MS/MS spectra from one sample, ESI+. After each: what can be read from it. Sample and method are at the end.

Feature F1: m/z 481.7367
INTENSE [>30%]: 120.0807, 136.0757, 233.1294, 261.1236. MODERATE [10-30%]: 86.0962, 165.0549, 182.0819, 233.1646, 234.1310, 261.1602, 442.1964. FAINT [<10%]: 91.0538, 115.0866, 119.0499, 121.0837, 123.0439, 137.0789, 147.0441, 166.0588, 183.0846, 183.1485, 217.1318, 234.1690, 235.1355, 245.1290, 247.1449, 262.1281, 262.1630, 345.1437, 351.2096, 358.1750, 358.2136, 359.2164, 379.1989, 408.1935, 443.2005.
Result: By mass alone: 120.0807 C8H10N+, 91.0538 C7H7+, 86.0962 C5H12N+. RT = 179 s

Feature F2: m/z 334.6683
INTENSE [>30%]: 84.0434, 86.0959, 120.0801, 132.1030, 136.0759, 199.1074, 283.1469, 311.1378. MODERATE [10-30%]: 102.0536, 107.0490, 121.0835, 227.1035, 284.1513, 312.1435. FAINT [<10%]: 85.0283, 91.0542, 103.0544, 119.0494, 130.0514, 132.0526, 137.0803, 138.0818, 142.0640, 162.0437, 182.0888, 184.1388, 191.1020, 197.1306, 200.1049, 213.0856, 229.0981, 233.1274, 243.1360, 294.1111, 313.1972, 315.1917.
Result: By mass alone: 120.0801 C8H10N+, 86.0959 C5H12N+, 84.0434 C4H6NO+. RT = 169 s

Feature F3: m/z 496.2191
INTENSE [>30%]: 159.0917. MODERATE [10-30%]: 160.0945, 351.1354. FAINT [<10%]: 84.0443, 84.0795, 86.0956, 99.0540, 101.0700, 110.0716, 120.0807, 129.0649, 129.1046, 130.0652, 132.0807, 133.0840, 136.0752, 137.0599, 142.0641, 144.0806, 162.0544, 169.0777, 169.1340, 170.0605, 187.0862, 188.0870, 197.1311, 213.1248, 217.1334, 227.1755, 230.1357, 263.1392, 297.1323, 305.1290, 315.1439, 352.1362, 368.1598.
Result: Best ion formula, uncertain: C25H30N5O6+. RT = 156 s.
Ranked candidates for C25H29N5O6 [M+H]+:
  NC(=O)CCC(N)C(=O)NC(Cc1c[nH]c2ccccc12)C(=O)NC(Cc1ccc(O)cc1)C(=O)O: 15%
  NC(=O)CCC(NC(=O)C(N)Cc1c[nH]c2ccccc12)C(=O)NC(Cc1ccc(O)cc1)C(=O)O: 7%
  something else: 78%
Annotated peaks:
  86.0956 = C5H12N+
  120.0807 = C8H10N+
  130.0652 = C9H8N+
  132.0807 = C9H10N+
  136.0752 = C8H10NO+
  144.0806 = C10H10N+
  159.0917 = C10H11N2+
  170.0605 = C11H8NO+
  187.0862 = C11H11N2O+
  351.1354 = C20H19N2O4+

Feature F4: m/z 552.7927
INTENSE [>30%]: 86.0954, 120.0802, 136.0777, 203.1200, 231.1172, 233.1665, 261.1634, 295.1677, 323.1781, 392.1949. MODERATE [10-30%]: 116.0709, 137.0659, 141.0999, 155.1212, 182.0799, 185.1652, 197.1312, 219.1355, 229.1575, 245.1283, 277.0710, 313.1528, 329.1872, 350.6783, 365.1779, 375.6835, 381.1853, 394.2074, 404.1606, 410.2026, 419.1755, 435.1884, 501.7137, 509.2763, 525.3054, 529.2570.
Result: By mass alone: 120.0802 C8H10N+, 116.0709 C5H10NO2+. RT = 181 s

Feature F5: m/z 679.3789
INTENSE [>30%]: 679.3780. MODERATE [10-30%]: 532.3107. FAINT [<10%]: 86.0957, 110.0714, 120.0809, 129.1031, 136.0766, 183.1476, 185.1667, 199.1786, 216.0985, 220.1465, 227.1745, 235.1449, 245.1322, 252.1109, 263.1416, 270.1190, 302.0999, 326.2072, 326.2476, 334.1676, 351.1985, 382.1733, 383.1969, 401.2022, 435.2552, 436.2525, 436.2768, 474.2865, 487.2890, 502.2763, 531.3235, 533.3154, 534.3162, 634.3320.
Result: Likely formula C34H52N6O7 ([M+Na]+, ion C34H52N6NaO7+). A better scan would help confirm this. RT = 175 s.
Ranked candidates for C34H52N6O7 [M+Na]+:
  CC(C)C(N)C(=O)NC(C(=O)NC(C(=O)N1CCCC1C(=O)N1CCCC1C(=O)NC(Cc1ccccc1)C(=O)O)C(C)C)C(C)C: 12%
  something else: 88%
Annotated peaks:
  86.0957 = C5H12N+
  110.0714 = C5H8N3+
  120.0809 = C8H10N+
  136.0766 = C8H10NO+
  183.1476 = C8H20N2NaO+
  227.1745 = C12H23N2O2+
  252.1109 = C13H15N3NaO+
  270.1190 = C10H16N5O4+
  679.3780 = C34H52N6NaO7+ precursor

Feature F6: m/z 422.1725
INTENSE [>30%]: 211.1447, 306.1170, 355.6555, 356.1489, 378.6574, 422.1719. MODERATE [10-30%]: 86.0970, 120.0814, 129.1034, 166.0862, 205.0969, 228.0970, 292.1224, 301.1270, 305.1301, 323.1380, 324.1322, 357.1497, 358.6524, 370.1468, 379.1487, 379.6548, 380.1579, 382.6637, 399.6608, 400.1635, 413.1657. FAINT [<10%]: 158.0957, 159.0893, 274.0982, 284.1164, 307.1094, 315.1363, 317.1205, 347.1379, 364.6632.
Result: By mass alone: 158.0957 C11H12N+, 120.0814 C8H10N+, 86.0970 C5H12N+. RT = 159 s

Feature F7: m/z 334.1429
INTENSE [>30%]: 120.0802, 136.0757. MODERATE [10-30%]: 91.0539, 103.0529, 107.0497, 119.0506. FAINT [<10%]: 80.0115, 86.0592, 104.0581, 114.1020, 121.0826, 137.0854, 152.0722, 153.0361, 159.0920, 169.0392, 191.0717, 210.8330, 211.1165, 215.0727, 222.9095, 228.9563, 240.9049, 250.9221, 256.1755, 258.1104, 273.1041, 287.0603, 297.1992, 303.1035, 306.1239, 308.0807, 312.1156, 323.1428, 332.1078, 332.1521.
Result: Likely formula C21H19NO3 ([M+H]+, ion C21H20NO3+). RT = 181 s.
Ranked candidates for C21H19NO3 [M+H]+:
  CC(=O)NC(Cc1ccccc1)C(=O)Oc1ccc2ccccc2c1: 46%
  2-[(2-naphthalen-2-ylacetyl)amino]-3-phenylpropanoic acid, O=C(Cc1ccc2ccccc2c1)NC(Cc1ccccc1)C(=O)O: 4%
  something else: 50%
Annotated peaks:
  86.0592 = C4H8NO+
  91.0539 = C7H7+
  107.0497 = C7H7O+
  120.0802 = C8H10N+
  136.0757 = C8H10NO+

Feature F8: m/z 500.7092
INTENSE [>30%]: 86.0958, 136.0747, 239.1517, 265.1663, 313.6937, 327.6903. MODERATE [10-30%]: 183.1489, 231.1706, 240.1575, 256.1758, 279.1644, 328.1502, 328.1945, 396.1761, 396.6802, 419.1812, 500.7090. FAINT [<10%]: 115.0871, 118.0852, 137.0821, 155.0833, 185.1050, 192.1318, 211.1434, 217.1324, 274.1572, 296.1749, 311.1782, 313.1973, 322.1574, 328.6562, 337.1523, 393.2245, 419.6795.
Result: By mass alone: 115.0871 C5H11N2O+, 86.0958 C5H12N+. RT = 181 s

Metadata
Sample origin: Enterococcus faecalis
Instrument: maXis
Preparation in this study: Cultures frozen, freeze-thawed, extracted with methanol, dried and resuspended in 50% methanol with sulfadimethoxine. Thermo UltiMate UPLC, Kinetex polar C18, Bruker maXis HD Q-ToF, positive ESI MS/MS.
Material: bacterial culture
Method: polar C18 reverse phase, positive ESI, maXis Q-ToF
Extract: methanol
Strain: Enterococcus faecalis ERV103
Medium: fecal culture medium with bile salts
Time: 72 h anaerobic incubation
Study: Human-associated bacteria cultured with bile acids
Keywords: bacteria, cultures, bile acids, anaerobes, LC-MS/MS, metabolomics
